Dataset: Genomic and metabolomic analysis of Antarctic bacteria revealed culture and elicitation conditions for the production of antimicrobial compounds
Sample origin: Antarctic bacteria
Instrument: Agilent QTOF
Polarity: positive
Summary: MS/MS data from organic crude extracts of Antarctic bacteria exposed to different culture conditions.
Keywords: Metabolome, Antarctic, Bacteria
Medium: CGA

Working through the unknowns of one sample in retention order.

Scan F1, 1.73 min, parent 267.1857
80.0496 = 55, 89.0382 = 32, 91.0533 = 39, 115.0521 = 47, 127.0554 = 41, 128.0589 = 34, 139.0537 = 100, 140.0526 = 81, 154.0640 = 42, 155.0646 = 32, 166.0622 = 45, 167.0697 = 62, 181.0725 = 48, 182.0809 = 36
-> Probably not a sample metabolite as such: calcium adduct ion, CaC14H29NO+.

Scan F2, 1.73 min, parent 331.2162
77.0382 = 17 C6H5+, 115.0540 = 29 C9H7+, 143.0719 = 16, 144.0807 = 21 C10H10N+, 156.0802 = 27 C11H10N+, 157.0863 = 28, 158.0953 = 67 C11H12N+, 159.0993 = 12, 171.1024 = 62, 258.1269 = 19 C19H16N+, 259.1237 = 13 C18H15N2+, 285.1354 = 39, 299.1542 = 100, 300.1584 = 13
-> Ion formula probably C23H27N2+.

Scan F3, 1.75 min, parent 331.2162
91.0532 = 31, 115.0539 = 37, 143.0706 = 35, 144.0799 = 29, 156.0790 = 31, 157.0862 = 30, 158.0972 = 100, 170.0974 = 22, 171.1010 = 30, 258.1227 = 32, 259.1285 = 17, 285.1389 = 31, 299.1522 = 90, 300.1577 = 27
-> Tentatively CN1C(=CC2=[N+](C)c3ccccc3C2(C)C)C(C)(C)c2ccccc21 (C23H27N2, [M]+). Some main peaks are unassigned, so the spectrum may be mixed.

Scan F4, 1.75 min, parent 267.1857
79.0523 = 28, 80.0493 = 29 C5H6N+, 81.0536 = 33, 91.0533 = 29 C7H7+, 118.0641 = 61 C8H8N+, 128.0483 = 49 C9H6N+, 139.0527 = 100 C11H7+, 140.0498 = 78 C10H6N+, 154.0637 = 55 C11H8N+, 166.0627 = 77, 167.0705 = 78, 168.0782 = 55, 179.0544 = 29, 181.0729 = 57
-> The ion is C18H23N2+. This scan alone may not settle the call.

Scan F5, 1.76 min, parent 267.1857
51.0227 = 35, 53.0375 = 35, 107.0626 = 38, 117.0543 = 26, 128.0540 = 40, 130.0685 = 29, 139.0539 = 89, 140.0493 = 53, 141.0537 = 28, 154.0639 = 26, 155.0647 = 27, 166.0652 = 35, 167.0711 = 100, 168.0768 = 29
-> Probably not a sample metabolite as such: calcium adduct ion, CaC14H29NO+.

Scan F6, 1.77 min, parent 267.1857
65.0384 = 73 C5H5+, 77.0384 = 88 C6H5+, 78.0432 = 19, 80.0487 = 80 C5H6N+, 113.0408 = 19, 118.0628 = 33, 128.0529 = 41, 139.0531 = 61 C11H7+, 140.0495 = 99 C10H6N+, 164.0470 = 24, 166.0630 = 64 C12H8N+, 167.0710 = 100, 168.0769 = 32, 181.0762 = 31 C12H9N2+
-> The ion is C18H23N2+. This scan alone may not settle the call.

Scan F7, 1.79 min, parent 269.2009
53.0381 = 10 C4H5+, 63.0229 = 7 C5H3+, 65.0376 = 7 C5H5+, 66.0456 = 10, 77.0375 = 7 C6H5+ phenyl, 80.0493 = 100 C5H6N+, 81.0550 = 15, 93.0567 = 26, 107.0604 = 98 C6H7N2+, 108.0650 = 6, 118.0544 = 11, 130.0676 = 6, 166.0637 = 12, 167.0718 = 13
-> [M+H]+ of C18H24N2, probably 6PPD, CC(C)CC(C)Nc1ccc(Nc2ccccc2)cc1. Class: Organonitrogen compounds.
Structure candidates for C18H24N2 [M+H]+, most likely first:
  6PPD, CC(C)CC(C)Nc1ccc(Nc2ccccc2)cc1 0.88
  4-N-hexan-2-yl-1-N-phenylbenzene-1,4-diamine, CCCCC(C)Nc1ccc(Nc2ccccc2)cc1 0.04
  other 0.08

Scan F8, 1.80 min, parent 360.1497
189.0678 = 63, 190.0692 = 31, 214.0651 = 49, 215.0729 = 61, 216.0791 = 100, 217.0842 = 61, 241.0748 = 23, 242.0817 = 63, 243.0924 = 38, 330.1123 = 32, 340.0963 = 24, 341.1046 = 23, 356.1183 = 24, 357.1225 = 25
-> No annotation.

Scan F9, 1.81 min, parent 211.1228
51.0225 = 100 C4H3+, 65.0377 = 59 C5H5+, 66.0414 = 16, 77.0386 = 53 C6H5+, 91.0528 = 70 C7H7+, 92.0570 = 20, 115.0532 = 23 C9H7+, 117.0542 = 28, 118.0620 = 21, 127.0533 = 16 C10H7+, 139.0527 = 86 C11H7+, 166.0649 = 46 C12H8N+, 167.0731 = 54, 168.0789 = 15
-> C14H15N2+; most likely C14H14N2 as [M+H]+. No structure assigned.
Structure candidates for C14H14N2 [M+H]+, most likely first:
  N,N-diphenylaziridin-1-amine, c1ccc(N(c2ccccc2)N2CC2)cc1 0.07
  2-ethenyl-1,1-diphenylhydrazine, C=CNN(c1ccccc1)c1ccccc1 0.05
  other 0.88

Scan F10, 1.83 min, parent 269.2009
65.0383 = 30 C5H5+, 66.0450 = 14, 77.0385 = 16 C6H5+ phenyl, 80.0488 = 100 C5H6N+, 93.0569 = 21, 107.0587 = 55 C6H7N2+, 115.0539 = 9 C9H7+, 117.0586 = 12, 118.0608 = 20, 119.0685 = 14, 166.0654 = 9, 167.0709 = 19, 168.0767 = 15, 169.0826 = 11
-> [M+H]+ of C18H24N2, probably 6PPD, CC(C)CC(C)Nc1ccc(Nc2ccccc2)cc1. Class: Organonitrogen compounds.
Structure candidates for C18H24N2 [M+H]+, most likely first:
  6PPD, CC(C)CC(C)Nc1ccc(Nc2ccccc2)cc1 0.86
  4-N-hexan-2-yl-1-N-phenylbenzene-1,4-diamine, CCCCC(C)Nc1ccc(Nc2ccccc2)cc1 0.04
  other 0.10

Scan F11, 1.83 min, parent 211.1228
51.0221 = 100 C4H3+, 52.0186 = 33 C3H2N+, 52.0283 = 32, 65.0374 = 59 C5H5+, 66.0453 = 31, 77.0390 = 58 C6H5+, 89.0392 = 24 C7H5+, 91.0532 = 56 C7H7+, 115.0559 = 53, 117.0568 = 23, 139.0525 = 25 C11H7+, 140.0484 = 55 C10H6N+, 166.0634 = 43 C12H8N+, 167.0725 = 45
-> C14H15N2+; most likely C14H14N2 as [M+H]+. No structure assigned.
Structure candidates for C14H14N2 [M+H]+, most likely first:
  N,N-diphenylaziridin-1-amine, c1ccc(N(c2ccccc2)N2CC2)cc1 0.07
  2-ethenyl-1,1-diphenylhydrazine, C=CNN(c1ccccc1)c1ccccc1 0.05
  other 0.88

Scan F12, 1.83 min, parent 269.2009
52.0351 = 12, 65.0387 = 12 C5H5+, 66.0456 = 22, 77.0385 = 14 C6H5+, 80.0493 = 100 C5H6N+, 93.0567 = 18, 107.0583 = 89, 108.0629 = 18, 118.0656 = 11 C8H8N+, 155.0691 = 9, 156.0772 = 19, 167.0721 = 10, 168.0780 = 27, 184.0894 = 10
-> C18H25N2+; most likely C18H24N2 as [M+H]+. No structure assigned. This scan alone may not settle the call.
Structure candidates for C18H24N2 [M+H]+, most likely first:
  6PPD, CC(C)CC(C)Nc1ccc(Nc2ccccc2)cc1 0.22
  4-N-hexan-2-yl-1-N-phenylbenzene-1,4-diamine, CCCCC(C)Nc1ccc(Nc2ccccc2)cc1 0.11
  other 0.67

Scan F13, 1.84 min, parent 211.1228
51.0224 = 78 C4H3+, 53.0391 = 18 C4H5+, 65.0384 = 100 C5H5+, 66.0464 = 20, 77.0383 = 88 C6H5+, 78.0415 = 18, 91.0543 = 96 C7H7+, 115.0547 = 15 C9H7+, 118.0696 = 18, 128.0616 = 30, 139.0538 = 88 C11H7+, 140.0518 = 53, 166.0640 = 65 C12H8N+, 167.0695 = 31
-> C14H15N2+; most likely C14H14N2 as [M+H]+. No structure assigned.
Structure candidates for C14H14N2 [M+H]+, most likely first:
  N,N-diphenylaziridin-1-amine, c1ccc(N(c2ccccc2)N2CC2)cc1 0.07
  2-ethenyl-1,1-diphenylhydrazine, C=CNN(c1ccccc1)c1ccccc1 0.05
  other 0.88

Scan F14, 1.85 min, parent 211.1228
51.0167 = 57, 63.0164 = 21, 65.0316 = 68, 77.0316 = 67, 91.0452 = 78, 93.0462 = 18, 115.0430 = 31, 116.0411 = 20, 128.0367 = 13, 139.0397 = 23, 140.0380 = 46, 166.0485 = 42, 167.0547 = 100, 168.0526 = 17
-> Ion formula probably C14H15N2+. This scan alone may not settle the call. Some main peaks are unassigned, so the spectrum may be mixed.

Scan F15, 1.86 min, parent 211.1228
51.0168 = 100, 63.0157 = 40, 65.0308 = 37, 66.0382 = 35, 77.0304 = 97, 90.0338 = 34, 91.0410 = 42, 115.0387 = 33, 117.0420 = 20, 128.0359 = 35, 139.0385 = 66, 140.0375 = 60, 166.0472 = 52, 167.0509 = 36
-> Ion formula probably C14H15N2+. This scan alone may not settle the call. Some main peaks are unassigned, so the spectrum may be mixed.

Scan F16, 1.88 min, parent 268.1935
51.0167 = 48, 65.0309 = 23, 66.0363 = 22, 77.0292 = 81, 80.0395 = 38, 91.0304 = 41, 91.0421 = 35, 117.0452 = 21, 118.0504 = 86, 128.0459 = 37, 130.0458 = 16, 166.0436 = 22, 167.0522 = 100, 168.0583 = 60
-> Unassigned.

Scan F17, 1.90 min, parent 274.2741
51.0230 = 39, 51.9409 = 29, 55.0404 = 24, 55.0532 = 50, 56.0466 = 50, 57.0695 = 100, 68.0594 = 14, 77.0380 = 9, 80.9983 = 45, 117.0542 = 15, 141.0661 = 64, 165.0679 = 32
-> Ion formula probably C16H36NO2+.

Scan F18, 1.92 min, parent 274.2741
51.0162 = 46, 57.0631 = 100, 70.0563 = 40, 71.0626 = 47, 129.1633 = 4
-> Ion formula probably C16H36NO2+. Some main peaks are unassigned, so the spectrum may be mixed.

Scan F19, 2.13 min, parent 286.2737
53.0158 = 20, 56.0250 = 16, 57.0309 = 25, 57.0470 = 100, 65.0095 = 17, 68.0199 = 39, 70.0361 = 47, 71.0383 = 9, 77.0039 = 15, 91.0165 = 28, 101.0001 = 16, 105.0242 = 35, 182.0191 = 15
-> Ion formula probably C17H36NO2+. This scan alone may not settle the call. Some main peaks are unassigned, so the spectrum may be mixed.

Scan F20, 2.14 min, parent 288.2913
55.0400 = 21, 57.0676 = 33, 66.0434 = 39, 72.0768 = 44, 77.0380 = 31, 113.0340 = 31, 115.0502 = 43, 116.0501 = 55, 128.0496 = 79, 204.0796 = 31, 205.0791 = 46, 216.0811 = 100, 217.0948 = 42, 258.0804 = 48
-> Ion formula probably C17H38NO2+. This scan alone may not settle the call. Some main peaks are unassigned, so the spectrum may be mixed.

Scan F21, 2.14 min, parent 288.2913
51.0218 = 21 C4H3+, 57.0684 = 58 C4H9+, 65.0357 = 22, 70.0656 = 100, 71.0672 = 11, 79.0546 = 17 C6H7+, 91.0531 = 20, 92.0540 = 16, 103.0520 = 26, 112.9935 = 16, 117.0692 = 29, 130.0642 = 16, 141.0572 = 23, 231.0843 = 15
-> Ion formula probably C17H38NO2+. This scan alone may not settle the call.

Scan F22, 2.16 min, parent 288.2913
55.0541 = 10 C4H7+, 56.0495 = 14, 57.0688 = 100 C4H9+, 65.0380 = 13 C5H5+, 67.0538 = 48 C5H7+, 74.0597 = 5, 81.0309 = 4, 86.0589 = 15, 91.0512 = 15
-> Ion formula probably C17H38NO2+. This scan alone may not settle the call.
Structure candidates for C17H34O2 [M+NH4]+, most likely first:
  Isopropyl myristate, CCCCCCCCCCCCCC(=O)OC(C)C 0.25
  5-methylhexyl decanoate, CCCCCCCCCC(=O)OCCCCC(C)C 0.05
  Ethyl pentadecanoate, CCCCCCCCCCCCCCC(=O)OCC 0.03
  Nonyl octanoate, CCCCCCCCCOC(=O)CCCCCCC 0.03
  other 0.64

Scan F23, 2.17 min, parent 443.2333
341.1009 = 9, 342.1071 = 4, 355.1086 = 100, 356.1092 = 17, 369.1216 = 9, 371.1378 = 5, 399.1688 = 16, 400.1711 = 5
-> Ion formula probably C28H31N2O3+. Some main peaks are unassigned, so the spectrum may be mixed.

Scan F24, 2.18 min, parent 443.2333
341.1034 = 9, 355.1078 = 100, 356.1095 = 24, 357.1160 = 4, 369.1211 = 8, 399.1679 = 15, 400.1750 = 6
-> Ion formula probably C28H31N2O3+. Some main peaks are unassigned, so the spectrum may be mixed.

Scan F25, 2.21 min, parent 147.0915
50.0144 = 30, 51.0227 = 100 C4H3+, 52.0263 = 12, 63.0215 = 21 C5H3+, 65.0369 = 11 C5H5+, 77.0380 = 78 C6H5+ phenyl, 78.0309 = 6, 78.0492 = 7, 88.0146 = 7, 89.0389 = 8 C7H5+, 102.0335 = 21 C7H4N+, 104.0488 = 22 C7H6N+, 131.0601 = 13 C8H7N2+, 133.0710 = 6
-> [M+H]+ of C9H10N2, probably Dimethylbenzimidazole, Cc1cc2nc[nH]c2cc1C.
Structure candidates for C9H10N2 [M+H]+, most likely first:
  Dimethylbenzimidazole, Cc1cc2nc[nH]c2cc1C 0.72
  other 0.28

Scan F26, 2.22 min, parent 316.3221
55.0376 = 8, 55.0532 = 8 C4H7+, 56.0490 = 100 C3H6N+, 57.0538 = 12, 57.0686 = 70 C4H9+, 58.0712 = 28, 70.0666 = 81, 71.0673 = 5, 74.0611 = 25 C3H8NO+, 89.0385 = 5, 118.0627 = 7, 269.0942 = 7
-> The ion is C19H42NO2+. This scan alone may not settle the call.

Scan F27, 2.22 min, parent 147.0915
50.0147 = 17, 51.0224 = 100 C4H3+, 52.0276 = 12, 53.0145 = 8 C2HN2+, 63.0219 = 9 C5H3+, 75.0240 = 9, 77.0369 = 60 C6H5+ phenyl, 78.0413 = 16, 81.0428 = 12 C4H5N2+, 89.0359 = 20, 91.0541 = 12 C7H7+, 103.0309 = 7, 104.0483 = 38 C7H6N+, 131.0571 = 13
-> [M+H]+ of C9H10N2, probably Dimethylbenzimidazole, Cc1cc2nc[nH]c2cc1C.
Structure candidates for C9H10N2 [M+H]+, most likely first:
  Dimethylbenzimidazole, Cc1cc2nc[nH]c2cc1C 0.72
  other 0.28

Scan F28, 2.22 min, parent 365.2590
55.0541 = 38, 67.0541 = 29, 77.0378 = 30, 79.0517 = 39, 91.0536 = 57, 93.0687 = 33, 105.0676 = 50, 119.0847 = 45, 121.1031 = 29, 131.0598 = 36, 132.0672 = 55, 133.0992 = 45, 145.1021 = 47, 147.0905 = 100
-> Candidate ion formulas, none certain: C24H33N2O+ 0.25. By mass alone: 67.0541 C5H7+, 55.0541 C4H7+.

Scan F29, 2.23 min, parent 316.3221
55.0528 = 15 C4H7+, 56.0497 = 17 C3H6N+, 57.0704 = 68 C4H9+, 59.0349 = 7, 68.0485 = 13 C4H6N+, 70.0653 = 100 C4H8N+, 71.0843 = 13 C5H11+, 88.0742 = 25 C4H10NO+
-> Tentatively 2-[2-hydroxyethyl(pentadecyl)amino]ethanol, CCCCCCCCCCCCCCCN(CCO)CCO or a related isomer (C19H41NO2, [M+H]+). Class: Organonitrogen compounds.
Structure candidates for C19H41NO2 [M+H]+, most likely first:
  2-[2-hydroxyethyl(pentadecyl)amino]ethanol, CCCCCCCCCCCCCCCN(CCO)CCO 0.55
  other 0.45
